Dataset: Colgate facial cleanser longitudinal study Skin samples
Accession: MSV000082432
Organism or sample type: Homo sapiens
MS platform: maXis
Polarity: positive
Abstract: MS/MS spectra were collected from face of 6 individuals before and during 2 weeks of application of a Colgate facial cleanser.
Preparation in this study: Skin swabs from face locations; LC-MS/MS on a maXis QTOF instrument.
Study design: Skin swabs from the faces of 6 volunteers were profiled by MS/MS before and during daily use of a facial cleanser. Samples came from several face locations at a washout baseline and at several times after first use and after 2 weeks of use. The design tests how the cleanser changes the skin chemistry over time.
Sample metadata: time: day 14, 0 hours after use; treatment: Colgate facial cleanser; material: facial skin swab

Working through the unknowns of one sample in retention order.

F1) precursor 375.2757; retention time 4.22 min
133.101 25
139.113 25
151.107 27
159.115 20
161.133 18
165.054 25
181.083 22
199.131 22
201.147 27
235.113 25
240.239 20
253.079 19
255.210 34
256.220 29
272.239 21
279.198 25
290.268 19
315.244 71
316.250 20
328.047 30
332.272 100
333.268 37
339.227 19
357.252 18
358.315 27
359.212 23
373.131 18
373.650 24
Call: Neutral losses: HNCO to 332.272. Low-mass fragments fit 161.133 C12H17+, 151.107 C5H15N2O3+, 139.113 C9H15O+, 133.101 C10H13+.

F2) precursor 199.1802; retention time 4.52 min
88.073 21
91.058 18
114.968 16
156.175 100 C10H22N+ (HNCO lost)
157.182 25
158.001 13
199.180 42 precursor
Call: Tentative composition C11H23N2O+.
Structure candidates for C11H22N2O [M+H]+, most likely first: 4,5-dibutylimidazolidin-2-one, CCCCC1NC(=O)NC1CCCC 0.11; other 0.89

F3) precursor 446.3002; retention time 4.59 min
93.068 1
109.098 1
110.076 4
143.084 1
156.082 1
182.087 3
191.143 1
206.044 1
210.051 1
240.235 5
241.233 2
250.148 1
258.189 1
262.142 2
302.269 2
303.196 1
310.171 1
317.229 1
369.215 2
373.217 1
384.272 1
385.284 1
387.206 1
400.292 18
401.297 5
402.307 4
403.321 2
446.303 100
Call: Tentative composition C25H40N3O4+.

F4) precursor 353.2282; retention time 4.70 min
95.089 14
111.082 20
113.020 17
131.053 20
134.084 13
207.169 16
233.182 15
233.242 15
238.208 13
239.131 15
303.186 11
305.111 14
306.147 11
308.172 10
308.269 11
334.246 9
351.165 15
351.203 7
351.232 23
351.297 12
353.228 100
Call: Tentative composition C18H34NaO5+. Another ion of the same compound would help confirm this. Much of the strong signal is not assigned to this ion.

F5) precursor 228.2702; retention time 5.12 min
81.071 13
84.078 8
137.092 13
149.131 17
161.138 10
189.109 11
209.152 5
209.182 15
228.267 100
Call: Tentative composition C15H34N+. A better scan would help confirm this.

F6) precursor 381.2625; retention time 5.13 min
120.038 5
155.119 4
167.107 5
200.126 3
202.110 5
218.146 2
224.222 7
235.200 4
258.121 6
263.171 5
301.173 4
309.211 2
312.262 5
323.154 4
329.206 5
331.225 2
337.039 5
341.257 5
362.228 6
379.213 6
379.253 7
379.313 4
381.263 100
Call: Tentative composition C22H37O5+. A better scan would help confirm this.

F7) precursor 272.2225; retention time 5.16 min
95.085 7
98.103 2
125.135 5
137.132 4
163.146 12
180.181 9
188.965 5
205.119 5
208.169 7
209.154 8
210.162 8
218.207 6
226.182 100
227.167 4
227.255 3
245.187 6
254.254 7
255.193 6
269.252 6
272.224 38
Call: Tentative composition C15H30NO3+.

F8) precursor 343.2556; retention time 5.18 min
83.061 16 C4H7N2+
95.085 28 C7H11+
101.070 13 C4H9N2O+
107.085 23 C8H11+
113.097 13 C7H13O+
123.123 20
129.067 100
130.051 71
147.077 36 C5H11N2O3+ (C13H24O lost)
148.083 16
163.075 21 C10H11O2+ (C8H24N2O2 lost)
165.127 14 C11H17O+ (C7H18N2O3 lost)
176.155 14
179.116 13
181.083 16
197.187 13
201.155 21
214.213 16
215.160 17
225.149 13 C13H21O3+ (C5H14N2O lost)
238.941 14
240.232 47 C15H30NO+ (C3H5NO3 lost)
281.252 12
324.267 21
325.250 15 C18H33N2O3+ (H2O lost)
326.227 16
327.233 20
343.258 97 precursor
Call: Ion C18H35N2O4+, likely [M+H]+ of C18H34N2O4; structure open. Likely class: Carboxylic acids and derivatives. A better scan would help confirm this.
